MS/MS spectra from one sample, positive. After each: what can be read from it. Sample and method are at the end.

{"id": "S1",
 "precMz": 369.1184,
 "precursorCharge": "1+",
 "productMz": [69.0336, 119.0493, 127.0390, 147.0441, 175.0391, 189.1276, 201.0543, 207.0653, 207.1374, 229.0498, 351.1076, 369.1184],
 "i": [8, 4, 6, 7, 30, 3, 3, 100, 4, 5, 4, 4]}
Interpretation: Losses from the precursor: C6H10O5 to 207.0653. [M+H-H2O]+ of C17H22O10; a weak lead is Sinapoylhexoside, COc1cc(C=CC(=O)OC2OC(CO)C(O)C(O)C2O)cc(OC)c1O or something close to it. Confidence 0.65. tR 222 s. CE 30.
Possible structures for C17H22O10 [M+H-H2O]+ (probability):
Sinapoylhexoside, COc1cc(C=CC(=O)OC2OC(CO)C(O)C(O)C2O)cc(OC)c1O, p=0.28
COc1cc(C=CC(=O)OC(C=O)C(O)C(O)C(O)CO)cc(OC)c1O, p=0.07
COc1cc(C=CC(=O)OC2C(O)OC(CO)C(O)C2O)cc(OC)c1O (in silico), p=0.03
other, p=0.62

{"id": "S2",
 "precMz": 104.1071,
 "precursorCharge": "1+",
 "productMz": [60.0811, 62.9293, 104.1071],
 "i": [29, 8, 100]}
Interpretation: Ion formula C5H14NO+; adduct and structure open. Confidence 1.00. tR 217 s. CE 30.

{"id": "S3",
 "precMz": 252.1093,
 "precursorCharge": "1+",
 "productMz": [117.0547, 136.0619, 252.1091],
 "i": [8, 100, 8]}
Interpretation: [M+H]+ of C10H13N5O3; best candidate, uncertain: Deoxyadenosine, Nc1ncnc2c1ncn2C1CC(O)C(CO)O1. Confidence 0.56. tR 223 s. CE 30.
Possible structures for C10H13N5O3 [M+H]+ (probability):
Deoxyadenosine, Nc1ncnc2c1ncn2C1CC(O)C(CO)O1, p=0.56
5'-deoxyadenosine, CC1OC(n2cnc3c(N)ncnc32)C(O)C1O, p=0.05
other, p=0.39

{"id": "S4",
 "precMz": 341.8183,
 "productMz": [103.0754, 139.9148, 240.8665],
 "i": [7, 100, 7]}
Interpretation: Reads as inorganic or metal-containing ion. Confidence 0.80. tR 223 s. CE 30.

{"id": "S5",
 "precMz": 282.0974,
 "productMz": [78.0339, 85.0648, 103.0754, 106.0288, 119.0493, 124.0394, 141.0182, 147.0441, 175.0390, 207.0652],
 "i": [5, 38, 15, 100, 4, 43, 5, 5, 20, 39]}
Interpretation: Losses from the precursor: C2H5NO2 to 207.0652. Fragments: 207.0652 C11H11O4+, 124.0394 C6H6NO2+, 106.0288 C6H4NO+. [M+H]+ of C13H15NO6; a weak lead is COc1cc(C=CC(=O)NCC(=O)O)cc(OC)c1O or something close to it. Confidence 0.51. The spectrum may be mixed. tR 227 s. CE 30.
Possible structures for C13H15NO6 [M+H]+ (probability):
COc1cc(C=CC(=O)NCC(=O)O)cc(OC)c1O, p=0.41
COc1cc(C=CC(=O)O)cc(OC)c1OC(=O)CN (in silico), p=0.07
other, p=0.52

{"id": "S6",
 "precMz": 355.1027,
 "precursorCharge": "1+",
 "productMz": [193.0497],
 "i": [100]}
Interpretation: Losses from the precursor: C6H10O5 to 193.0497. [M+H]+ of C16H18O9; probably Scopolin, COc1cc2ccc(=O)oc2cc1OC1OC(CO)C(O)C(O)C1O or a near isomer. Confidence 0.70. tR 222 s. CE 30.
Possible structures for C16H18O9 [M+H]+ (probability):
Scopolin, COc1cc2ccc(=O)oc2cc1OC1OC(CO)C(O)C(O)C1O, p=0.70
Magnolioside, COc1cc2oc(=O)ccc2cc1OC1OC(CO)C(O)C(O)C1O, p=0.04
other, p=0.26

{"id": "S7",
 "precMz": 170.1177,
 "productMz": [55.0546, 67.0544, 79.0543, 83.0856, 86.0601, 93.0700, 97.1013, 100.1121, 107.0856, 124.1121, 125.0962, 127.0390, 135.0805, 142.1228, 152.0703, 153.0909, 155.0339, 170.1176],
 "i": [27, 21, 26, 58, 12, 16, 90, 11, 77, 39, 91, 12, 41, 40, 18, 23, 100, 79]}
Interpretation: Losses from the precursor: CO to 142.1228, H2O + NH3 to 135.0805, CH3NO to 125.0962, CH2O2 to 124.1121. Ion formula C9H16NO2+; adduct and structure open. Confidence 1.00. tR 225 s. CE 30.
Possible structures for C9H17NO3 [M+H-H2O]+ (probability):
9-amino-9-oxononanoic acid, NC(=O)CCCCCCCC(=O)O, p=0.10
other, p=0.90

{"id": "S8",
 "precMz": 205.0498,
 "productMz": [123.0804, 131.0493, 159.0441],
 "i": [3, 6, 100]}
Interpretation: Losses from the precursor: CH2O2 to 159.0441. Fragment formulas: 159.0441 C10H7O2+, 131.0493 C9H7O+. [M+H]+ of C11H8O4; best candidate, uncertain: 2-(2-oxochromen-8-yl)acetic acid, O=C(O)Cc1cccc2ccc(=O)oc12. Confidence 0.56. tR 218 s. CE 30.
Possible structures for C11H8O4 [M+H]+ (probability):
2-(2-oxochromen-8-yl)acetic acid, O=C(O)Cc1cccc2ccc(=O)oc12, p=0.56
2-(1-oxoisochromen-3-yl)acetic acid, O=C(O)Cc1cc2ccccc2c(=O)o1, p=0.04
2-(2-oxochromen-3-yl)acetic acid, O=C(O)Cc1cc2ccccc2oc1=O, p=0.04
other, p=0.36

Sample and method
Organism or sample type: Arabidopsis thaliana
MS platform: Thermo Q Exactive HF hybrid Orbitrap
Material: plant tissue
Method: HILIC amide, positive mode
Study: Arabidopsis Nit1 knockout metabolomics
Repository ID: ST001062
